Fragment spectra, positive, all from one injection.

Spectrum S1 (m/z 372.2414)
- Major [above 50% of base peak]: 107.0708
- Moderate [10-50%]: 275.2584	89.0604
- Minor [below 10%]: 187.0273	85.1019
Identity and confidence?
[M+NH4]+ of C16H34O6S; probably 2-(2-dodecoxyethoxy)ethyl hydrogen sulfate, CCCCCCCCCCCCOCCOCCOS(=O)(=O)O or a near isomer. Class: Organic sulfuric acids and derivatives. Observed at 626 s.
Candidates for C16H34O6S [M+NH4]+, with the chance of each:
- 2-(2-dodecoxyethoxy)ethyl hydrogen sulfate, CCCCCCCCCCCCOCCOCCOS(=O)(=O)O (0.75)
- something else (0.25)

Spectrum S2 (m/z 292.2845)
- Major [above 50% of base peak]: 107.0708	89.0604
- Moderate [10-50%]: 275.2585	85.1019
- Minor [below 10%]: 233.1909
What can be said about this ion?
Neutral losses: NH3 to 275.2585. [M+NH4]+ of C16H34O3; a weak lead is 2-(2-dodecoxyethoxy)ethanol, CCCCCCCCCCCCOCCOCCO or something close to it. Class: Organooxygen compounds. Observed at 627 s.
Candidates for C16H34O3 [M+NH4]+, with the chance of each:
- 2-(2-dodecoxyethoxy)ethanol, CCCCCCCCCCCCOCCOCCO (0.54)
- 2-[2-(10-methylundecoxy)ethoxy]ethanol, CC(C)CCCCCCCCCOCCOCCO (0.04)
- 2-[2-(9-methylundecoxy)ethoxy]ethanol, CCC(C)CCCCCCCCOCCOCCO (0.03)
- something else (0.39)

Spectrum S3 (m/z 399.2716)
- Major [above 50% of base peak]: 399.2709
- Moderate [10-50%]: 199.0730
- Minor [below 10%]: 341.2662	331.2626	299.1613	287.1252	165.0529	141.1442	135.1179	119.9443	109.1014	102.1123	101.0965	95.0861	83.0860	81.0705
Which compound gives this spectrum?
Ion formula probably C20H40NaO6+. This ion alone may not settle the call. Observed at 651 s.

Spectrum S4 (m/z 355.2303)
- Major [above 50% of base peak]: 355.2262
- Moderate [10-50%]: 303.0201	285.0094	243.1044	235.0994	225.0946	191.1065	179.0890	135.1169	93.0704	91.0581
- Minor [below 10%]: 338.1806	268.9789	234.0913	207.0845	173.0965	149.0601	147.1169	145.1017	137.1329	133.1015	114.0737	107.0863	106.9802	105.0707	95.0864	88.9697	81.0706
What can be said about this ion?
By mass alone: 147.1169 C11H15+, 145.1017 C11H13+, 137.1329 C10H17+, 135.1169 C10H15+, 133.1015 C10H13+, 107.0863 C8H11+, 93.0704 C7H9+, 81.0706 C6H9+. No confident formula. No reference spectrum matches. Observed at 653 s.

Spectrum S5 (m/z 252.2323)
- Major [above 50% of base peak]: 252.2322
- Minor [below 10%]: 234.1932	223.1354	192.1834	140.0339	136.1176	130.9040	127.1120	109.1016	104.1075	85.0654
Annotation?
Fragment formulas: 127.1120 C8H15O+, 109.1016 C8H13+, 85.0654 C5H9O+. Ion formula probably C16H30NO+. Observed at 632 s.

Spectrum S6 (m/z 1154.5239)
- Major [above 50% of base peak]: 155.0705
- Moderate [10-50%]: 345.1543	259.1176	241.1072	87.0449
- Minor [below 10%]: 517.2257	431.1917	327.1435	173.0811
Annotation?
Main product ions: 345.1543 C16H25O8+, 259.1176 C12H19O6+, 241.1072 C12H17O5+, 155.0705 C8H11O3+. Likely formula C52H80O27 ([M+NH4]+, ion C52H84NO27+). Class: Carboxylic acids and derivatives. Observed at 610 s.
Candidates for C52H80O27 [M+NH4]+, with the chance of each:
- CC(O)CC(=O)OC(C)CC(=O)OC(C)CC(=O)OC(C)CC(=O)OC(C)CC(=O)OC(C)CC(=O)OC(C)CC(=O)OC(C)CC(=O)OC(C)CC(=O)OC(C)CC(=O)OC(C)CC(=O)OC(C)CC(=O)OC(C)CC(=O)O (in silico) (0.19)
- something else (0.81)

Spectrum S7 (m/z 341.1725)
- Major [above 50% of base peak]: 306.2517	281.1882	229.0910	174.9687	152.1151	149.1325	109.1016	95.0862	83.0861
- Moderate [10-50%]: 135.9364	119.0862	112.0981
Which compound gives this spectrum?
Ion formula probably C16H30KO5+. This ion alone may not settle the call. Observed at 649 s.

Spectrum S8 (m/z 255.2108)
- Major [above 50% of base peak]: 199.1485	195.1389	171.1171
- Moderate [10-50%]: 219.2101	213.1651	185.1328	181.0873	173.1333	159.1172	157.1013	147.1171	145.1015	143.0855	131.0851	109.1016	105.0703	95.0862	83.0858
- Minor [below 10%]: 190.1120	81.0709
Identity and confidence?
Neutral losses: C3H6 to 213.1651, C4H8 to 199.1485. By mass alone: 173.1333 C13H17+, 171.1171 C13H15+, 157.1013 C12H13+, 147.1171 C11H15+, 145.1015 C11H13+, 143.0855 C11H11+, 109.1016 C8H13+, 95.0862 C7H11+. No confident formula. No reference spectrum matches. Observed at 647 s.

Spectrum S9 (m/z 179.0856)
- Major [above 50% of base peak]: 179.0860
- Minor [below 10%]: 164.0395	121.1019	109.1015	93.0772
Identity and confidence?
Ion formula C14H11+; adduct and structure open. A better scan would help confirm this. Observed at 619 s.

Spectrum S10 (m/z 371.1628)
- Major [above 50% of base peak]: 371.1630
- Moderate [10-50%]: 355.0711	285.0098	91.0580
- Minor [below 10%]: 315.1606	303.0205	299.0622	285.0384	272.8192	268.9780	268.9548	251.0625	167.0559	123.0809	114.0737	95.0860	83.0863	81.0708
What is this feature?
Reads as siloxane background ion. Observed at 628 s.

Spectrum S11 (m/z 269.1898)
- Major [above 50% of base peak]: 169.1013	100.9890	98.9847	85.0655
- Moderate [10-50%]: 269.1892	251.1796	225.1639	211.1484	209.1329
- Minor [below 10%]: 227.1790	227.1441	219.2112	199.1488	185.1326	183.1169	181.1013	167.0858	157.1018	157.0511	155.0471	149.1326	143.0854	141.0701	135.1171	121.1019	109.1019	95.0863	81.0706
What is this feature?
Neutral losses: H2O to 251.1796. Ion formula C19H25O+; adduct and structure open. A better scan would help confirm this. Observed at 613 s.

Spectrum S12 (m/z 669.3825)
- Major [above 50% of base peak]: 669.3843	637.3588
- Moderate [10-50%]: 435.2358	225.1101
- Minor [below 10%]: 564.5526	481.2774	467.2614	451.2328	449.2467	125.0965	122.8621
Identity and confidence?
Neutral losses: CH4O to 637.3588. By mass alone: 125.0965 C8H13O+. Tentative formulas, best first: C33H58NaO12+ 0.36. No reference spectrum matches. Observed at 638 s.

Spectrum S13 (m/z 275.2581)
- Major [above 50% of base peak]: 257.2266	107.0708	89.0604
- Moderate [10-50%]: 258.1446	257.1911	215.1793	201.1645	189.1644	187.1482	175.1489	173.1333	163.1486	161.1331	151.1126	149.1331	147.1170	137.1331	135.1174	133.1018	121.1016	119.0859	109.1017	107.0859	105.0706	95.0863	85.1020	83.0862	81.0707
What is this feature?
Ion formula probably C16H35O3+. Observed at 627 s.
Candidates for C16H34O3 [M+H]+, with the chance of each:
- 2-(2-dodecoxyethoxy)ethanol, CCCCCCCCCCCCOCCOCCO (0.19)
- something else (0.81)

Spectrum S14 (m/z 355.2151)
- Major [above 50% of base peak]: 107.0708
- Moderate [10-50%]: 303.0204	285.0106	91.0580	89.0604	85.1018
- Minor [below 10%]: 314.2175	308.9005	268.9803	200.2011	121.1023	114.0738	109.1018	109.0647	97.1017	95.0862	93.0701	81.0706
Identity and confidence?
Peaks explained: 107.0708 C4H11O3+, 91.0580 C4H11S+, 89.0604 C4H9O2+, 85.1018 C6H13+. [M+H]+ of C16H34O6S; a weak lead is 2-(2-dodecoxyethoxy)ethyl hydrogen sulfate, CCCCCCCCCCCCOCCOCCOS(=O)(=O)O or something close to it. Observed at 629 s.
Candidates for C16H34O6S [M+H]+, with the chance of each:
- 2-(2-dodecoxyethoxy)ethyl hydrogen sulfate, CCCCCCCCCCCCOCCOCCOS(=O)(=O)O (0.60)
- something else (0.40)

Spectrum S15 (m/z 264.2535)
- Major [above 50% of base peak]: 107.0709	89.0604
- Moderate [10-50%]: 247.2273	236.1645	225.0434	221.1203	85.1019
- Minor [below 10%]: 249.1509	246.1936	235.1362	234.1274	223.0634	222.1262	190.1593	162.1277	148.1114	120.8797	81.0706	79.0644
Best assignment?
Neutral losses: NH3 to 247.2273. Ion formula probably C14H34NO3+. This ion alone may not settle the call. Observed at 623 s.

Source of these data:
Source given for the study: environmental samples
Acquired on: Q Exactive
Study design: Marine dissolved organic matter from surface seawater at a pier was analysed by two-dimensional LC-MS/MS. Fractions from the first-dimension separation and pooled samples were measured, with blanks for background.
This injection: setting: surface seawater, pier; material: seawater dissolved organic matter; method: acidic mobile phase
Dataset: 2D-DOM I
